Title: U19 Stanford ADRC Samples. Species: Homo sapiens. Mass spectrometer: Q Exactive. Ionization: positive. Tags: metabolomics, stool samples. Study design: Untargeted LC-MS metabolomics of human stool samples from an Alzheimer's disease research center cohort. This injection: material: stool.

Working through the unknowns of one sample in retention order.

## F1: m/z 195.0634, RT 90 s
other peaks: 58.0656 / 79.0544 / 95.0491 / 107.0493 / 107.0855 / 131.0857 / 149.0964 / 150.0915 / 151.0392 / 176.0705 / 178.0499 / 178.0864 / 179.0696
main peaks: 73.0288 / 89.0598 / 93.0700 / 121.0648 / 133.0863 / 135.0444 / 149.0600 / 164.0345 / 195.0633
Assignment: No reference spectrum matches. No formula scored well. Low-mass fragments fit 121.0648 C8H9O+, 107.0855 C8H11+, 107.0493 C7H7O+, 95.0491 C6H7O+, 93.0700 C7H9+, 89.0598 C4H9O2+, 79.0544 C6H7+, 73.0288 C3H5O2+, 58.0656 C3H8N+. Often a marker: 89.0598 (polyethylene glycol unit); isomers are possible.

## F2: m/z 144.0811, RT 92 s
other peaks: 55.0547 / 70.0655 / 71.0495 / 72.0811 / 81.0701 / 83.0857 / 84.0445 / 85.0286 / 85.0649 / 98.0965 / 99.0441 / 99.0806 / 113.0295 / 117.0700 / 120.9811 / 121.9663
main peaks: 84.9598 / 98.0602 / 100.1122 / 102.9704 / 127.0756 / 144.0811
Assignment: Ion formula probably C10H10N+.

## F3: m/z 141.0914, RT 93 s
other peaks: 55.0184 [C3H3O+] / 55.0548 / 57.0340 [C3H5O+] / 67.0546 [C5H7+] / 79.0545 [C6H7+] / 82.0735 / 85.0762 / 96.0889 / 98.0683 / 99.0805 [C6H11O+] / 112.9670
main peaks: 56.9427 / 72.9374 / 81.0701 [C6H9+] / 85.0285 [C4H5O2+] / 90.9477 / 95.0856 [C7H11+] / 97.0649 [C6H9O+] / 113.9639 / 123.0806 [C8H11O+] / 131.9746 / 141.0913 [precursor]
Assignment: The ion is C8H13O2+.

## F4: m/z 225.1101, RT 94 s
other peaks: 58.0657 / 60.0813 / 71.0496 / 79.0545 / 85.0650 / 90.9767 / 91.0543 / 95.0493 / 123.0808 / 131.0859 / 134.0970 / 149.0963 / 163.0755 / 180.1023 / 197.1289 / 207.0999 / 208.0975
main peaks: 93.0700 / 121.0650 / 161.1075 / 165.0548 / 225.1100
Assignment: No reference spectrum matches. No formula scored well. Neutral losses: H2O to 207.0999. Low-mass fragments fit 161.1075 C10H13N2+, 134.0970 C9H12N+, 85.0650 C5H9O+, 71.0496 C4H7O+, 60.0813 C3H10N+, 58.0657 C3H8N+.

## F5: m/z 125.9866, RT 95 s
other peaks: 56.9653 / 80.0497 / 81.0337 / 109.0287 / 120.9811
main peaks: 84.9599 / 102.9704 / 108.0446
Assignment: Likely calcium adduct ion: CaC3H4NO2+.

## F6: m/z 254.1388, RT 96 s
other peaks: 84.0809 [C5H10N+] / 89.0598 [C4H9O2+] / 90.0914 [C4H12NO+] / 99.0441 [C5H7O2+] / 107.0494 [C7H7O+] / 112.0759 [C6H10NO+] / 123.0797 [C8H11O+] / 124.0372 / 135.0806 [C9H11O+] / 140.0710 [C7H10NO2+] / 162.0918 [C10H12NO+] / 208.0973 [C11H14NO3+] / 210.0770 [C10H12NO4+] / 236.1279 [C13H18NO3+] / 237.1605
main peaks: 70.0654 [C4H8N+] / 72.0811 [C4H10N+] / 87.0442 [C4H7O2+] / 112.0507 / 207.1496 / 236.0922 / 254.1390 [precursor]
Assignment: C13H20NO4+; most likely C13H19NO4 as [M+H]+. No structure assigned.

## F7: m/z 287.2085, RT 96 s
other peaks: 134.0602 [C8H8NO+] / 156.1385 [C9H18NO+] / 256.1659 [C12H22N3O3+]
main peaks: 70.0655 [C4H8N+] / 90.9767 / 103.0544 [C8H7+] / 107.0493 [C7H7O+] / 115.0868 [C5H11N2O+] / 116.0708 [C5H10NO2+] / 131.0494 [C9H7O+] / 140.0346 [C6H6NO3+] / 144.1022 [C7H14NO2+] / 144.1386 [C8H18NO+] / 152.0707 [C8H10NO2+] / 172.1084 [C7H14N3O2+] / 199.1447 [C10H19N2O2+] / 200.1285 [C10H18NO3+] / 203.1508 [C8H19N4O2+] / 207.0656 / 235.0603 / 253.0707 / 287.2082 [precursor]
Assignment: Ion formula probably C13H27N4O3+. A better scan would help confirm this.

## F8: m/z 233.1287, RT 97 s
other peaks: 103.0585 / 118.0654 / 144.0811 / 147.0637 / 181.0861 / 189.0744 / 233.1285 [precursor]
main peaks: 102.0551 [C4H8NO2+ from *C(C(=O)O)N(C)C] / 146.0604 [C9H8NO+] / 188.0710 [C11H10NO2+]
Assignment: Likely 2-(dimethylamino)-3-(1H-indol-3-yl)propanoic acid, CN(C)C(Cc1c[nH]c2ccccc12)C(=O)O (C13H16N2O2, [M+H]+). Likely class: Indoles and derivatives.
Ranked candidates for C13H16N2O2 [M+H]+: 2-(dimethylamino)-3-(1H-indol-3-yl)propanoic acid, CN(C)C(Cc1c[nH]c2ccccc12)C(=O)O 0.78; other 0.22
